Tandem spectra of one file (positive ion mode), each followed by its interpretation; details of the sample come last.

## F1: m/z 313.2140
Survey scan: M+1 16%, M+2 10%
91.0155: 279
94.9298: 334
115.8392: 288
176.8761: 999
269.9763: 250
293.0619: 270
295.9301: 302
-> The ion is C16H34KO3+. This ion alone may not settle the call. Much of the strong signal is not assigned to this ion. Observed at 692 s. Energy setting: 35.

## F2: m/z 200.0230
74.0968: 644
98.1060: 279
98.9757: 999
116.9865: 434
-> Likely inorganic or metal-containing ion. A better scan would help confirm this. Estimated probability 0.78. Observed at 692 s. Energy setting: 35.

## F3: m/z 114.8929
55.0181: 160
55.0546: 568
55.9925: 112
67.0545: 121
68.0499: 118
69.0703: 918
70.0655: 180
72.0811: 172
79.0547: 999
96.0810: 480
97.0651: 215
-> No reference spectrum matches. Formula: undetermined. The spectrum may be mixed. Observed at 692 s. Energy setting: 35.

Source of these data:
Organism or sample type: Vibrio cholerae
MS platform: Thermo Fusion Orbitrap
Study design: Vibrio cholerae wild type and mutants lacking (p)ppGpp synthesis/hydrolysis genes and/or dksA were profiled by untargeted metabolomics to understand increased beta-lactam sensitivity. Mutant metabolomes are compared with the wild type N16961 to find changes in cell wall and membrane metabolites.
Strain: N16961 background
Method: hilic pos
Material: bacterial cells
Sample: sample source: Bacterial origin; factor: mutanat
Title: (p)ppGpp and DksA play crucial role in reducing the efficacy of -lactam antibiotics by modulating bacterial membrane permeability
